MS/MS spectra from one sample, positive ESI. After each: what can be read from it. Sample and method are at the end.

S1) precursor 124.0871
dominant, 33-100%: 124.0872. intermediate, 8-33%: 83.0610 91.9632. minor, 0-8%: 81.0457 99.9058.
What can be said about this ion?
Tentative composition C6H10N3+. Retention 13.1 min.
Annotated peaks: 81.0457: C4H5N2+; 83.0610: C4H7N2+; 124.0872: C6H10N3+ precursor

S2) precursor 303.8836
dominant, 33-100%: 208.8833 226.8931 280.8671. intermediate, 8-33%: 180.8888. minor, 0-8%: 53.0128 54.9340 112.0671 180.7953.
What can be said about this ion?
Likely inorganic or metal-containing ion. Retention 15.8 min.

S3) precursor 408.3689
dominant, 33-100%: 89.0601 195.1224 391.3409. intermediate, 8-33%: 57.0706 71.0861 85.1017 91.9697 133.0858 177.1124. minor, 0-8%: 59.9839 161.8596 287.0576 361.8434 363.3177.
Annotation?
Composition C22H50NO5+; not identified further. Class: Organooxygen compounds. Retention 12.6 min.
Annotated peaks: 57.0706: C4H9+; 71.0861: C5H11+; 85.1017: C6H13+; 195.1224: C8H19O5+

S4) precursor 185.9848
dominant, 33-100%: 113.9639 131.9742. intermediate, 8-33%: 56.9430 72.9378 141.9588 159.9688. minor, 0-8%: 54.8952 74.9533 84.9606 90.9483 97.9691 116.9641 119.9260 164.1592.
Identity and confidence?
Likely inorganic or metal-containing ion. Retention 0.8 min.

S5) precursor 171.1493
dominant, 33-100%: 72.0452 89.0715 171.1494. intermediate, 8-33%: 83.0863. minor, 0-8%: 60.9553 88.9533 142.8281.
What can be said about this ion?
Ion C9H19N2O+, likely [M+H]+ of C9H18N2O; structure open. Retention 9.0 min.
Structure candidates for C9H18N2O [M+H]+, most likely first: 3-Cyclohexyl-1,1-dimethylurea, CN(C)C(=O)NC1CCCCC1: 28%; other: 72%
Annotated peaks: 72.0452: C3H6NO+; 83.0863: C6H11+; 89.0715: C3H9N2O+; 171.1494: C9H19N2O+ precursor

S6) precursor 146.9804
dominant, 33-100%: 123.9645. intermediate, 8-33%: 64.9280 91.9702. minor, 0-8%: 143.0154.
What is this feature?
Likely inorganic or metal-containing ion. Retention 13.8 min.

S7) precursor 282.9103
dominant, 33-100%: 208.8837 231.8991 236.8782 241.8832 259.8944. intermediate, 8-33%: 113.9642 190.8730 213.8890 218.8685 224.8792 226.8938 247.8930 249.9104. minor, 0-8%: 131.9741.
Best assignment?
Likely inorganic or metal-containing ion. Retention 14.7 min.

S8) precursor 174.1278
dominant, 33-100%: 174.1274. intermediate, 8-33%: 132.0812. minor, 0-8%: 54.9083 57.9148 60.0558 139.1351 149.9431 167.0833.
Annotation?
Ion C12H16N+, likely [M+H]+ of C12H15N; structure open. Retention 8.4 min.

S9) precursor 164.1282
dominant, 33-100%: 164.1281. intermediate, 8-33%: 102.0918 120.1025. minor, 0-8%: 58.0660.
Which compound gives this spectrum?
[M]+ of C7H18NO3, probably tris(2-hydroxyethyl)-methylazanium, C[N+](CCO)(CCO)CCO. Class: Organonitrogen compounds. Retention 14.7 min.
Structure candidates for C7H18NO3 [M]+, most likely first: tris(2-hydroxyethyl)-methylazanium, C[N+](CCO)(CCO)CCO: 74%; other: 26%
Annotated peaks: 58.0660: C3H8N+; 102.0918: C5H12NO+; 120.1025: C5H14NO2+; 164.1281: C7H18NO3+ precursor

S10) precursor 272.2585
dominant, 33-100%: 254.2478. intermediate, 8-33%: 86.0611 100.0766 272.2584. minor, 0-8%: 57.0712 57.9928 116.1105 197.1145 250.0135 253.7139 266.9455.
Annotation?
[M+H]+ of C16H33NO2; probably 2-(Dodecyldimethylammonio)acetate, CCCCCCCCCCCC[N+](C)(C)CC(=O)[O-] or a near isomer. Class: Carboxylic acids and derivatives. This scan alone may not settle the call. Retention 9.0 min.
Structure candidates for C16H33NO2 [M+H]+, most likely first: 2-(Dodecyldimethylammonio)acetate, CCCCCCCCCCCC[N+](C)(C)CC(=O)[O-]: 78%; other: 22%
Annotated peaks: 86.0611: C4H8NO+; 100.0766: C5H10NO+; 254.2478: C16H32NO+; 272.2584: C16H34NO2+ precursor

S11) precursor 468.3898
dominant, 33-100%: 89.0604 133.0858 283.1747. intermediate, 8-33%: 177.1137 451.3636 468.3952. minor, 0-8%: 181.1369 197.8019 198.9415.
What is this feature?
Ion C24H54NO7+, likely [M+NH4]+ of C24H50O7; structure open. Class: Organooxygen compounds. Retention 11.8 min.
Structure candidates for C24H50O7 [M+NH4]+, most likely first: Hexaethylene glycol monododecyl ether, CCCCCCCCCCCCOCCOCCOCCOCCOCCOCCO: 38%; CCCCCCCCCCC(C)OCCOCCOCCOCCOCCOCCO (in silico): 5%; other: 57%
Annotated peaks: 283.1747: C12H27O7+; 451.3636: C24H51O7+; 468.3952: C24H54NO7+ precursor

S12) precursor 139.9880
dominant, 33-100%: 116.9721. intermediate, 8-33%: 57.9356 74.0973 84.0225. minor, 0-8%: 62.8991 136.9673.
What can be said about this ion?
Likely inorganic or metal-containing ion. This scan alone may not settle the call. Retention 10.5 min.

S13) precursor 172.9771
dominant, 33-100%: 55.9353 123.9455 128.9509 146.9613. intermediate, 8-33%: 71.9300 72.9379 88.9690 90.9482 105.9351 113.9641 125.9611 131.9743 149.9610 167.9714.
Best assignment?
Likely inorganic or metal-containing ion. Retention 0.6 min.

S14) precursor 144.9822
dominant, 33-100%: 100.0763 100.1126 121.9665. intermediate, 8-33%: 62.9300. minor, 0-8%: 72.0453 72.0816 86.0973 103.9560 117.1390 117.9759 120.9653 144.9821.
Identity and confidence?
No confident formula. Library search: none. Retention 14.7 min.

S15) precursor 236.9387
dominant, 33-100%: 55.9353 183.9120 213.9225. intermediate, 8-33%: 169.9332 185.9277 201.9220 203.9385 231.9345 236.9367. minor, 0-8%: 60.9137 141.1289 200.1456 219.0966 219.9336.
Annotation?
Likely inorganic or metal-containing ion. Retention 0.5 min.

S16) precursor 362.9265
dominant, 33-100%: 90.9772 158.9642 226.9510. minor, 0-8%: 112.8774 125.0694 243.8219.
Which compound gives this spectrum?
Likely inorganic or metal-containing ion. Retention 14.6 min.

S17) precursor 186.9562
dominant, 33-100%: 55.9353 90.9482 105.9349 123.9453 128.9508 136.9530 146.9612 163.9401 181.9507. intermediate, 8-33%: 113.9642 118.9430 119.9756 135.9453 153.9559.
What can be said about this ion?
Likely inorganic or metal-containing ion. Retention 0.3 min.

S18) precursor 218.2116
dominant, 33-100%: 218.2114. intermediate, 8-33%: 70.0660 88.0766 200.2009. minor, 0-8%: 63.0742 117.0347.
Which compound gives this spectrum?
Composition C12H28NO2+; not identified further. Retention 6.3 min.
Structure candidates for C12H24O2 [M+NH4]+, most likely first: Dodecanoic acid, CCCCCCCCCCCC(=O)O: 30%; other: 70%
Annotated peaks: 70.0660: C4H8N+; 88.0766: C4H10NO+; 200.2009: C12H26NO+; 218.2114: C12H28NO2+ precursor

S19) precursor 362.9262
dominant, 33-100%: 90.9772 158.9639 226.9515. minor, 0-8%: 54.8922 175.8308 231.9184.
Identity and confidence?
Likely inorganic or metal-containing ion. Retention 0.4 min.

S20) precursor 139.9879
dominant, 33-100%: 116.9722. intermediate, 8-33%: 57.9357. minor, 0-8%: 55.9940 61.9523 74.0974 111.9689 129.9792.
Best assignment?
Likely inorganic or metal-containing ion. Retention 12.1 min.

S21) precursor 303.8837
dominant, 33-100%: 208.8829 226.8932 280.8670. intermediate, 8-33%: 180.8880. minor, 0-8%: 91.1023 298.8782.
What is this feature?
Likely inorganic or metal-containing ion. Retention 0.0 min.

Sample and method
Organism: Pueraria montana var. lobata
Acquired on: orbitrap Q-Exactive focus
Preparation in this study: Freeze-dried aqueous decoction of roots dissolved in KBR buffer (200 µg/mL), exposed to jejunum in Ussing chambers for 100 min; UHPLC BEH C18, water/acetonitrile with formic acid, Q-Exactive Focus, positive MS/MS.
Run type: standard
Dataset: 2107 absorption Pueraria montana lobata
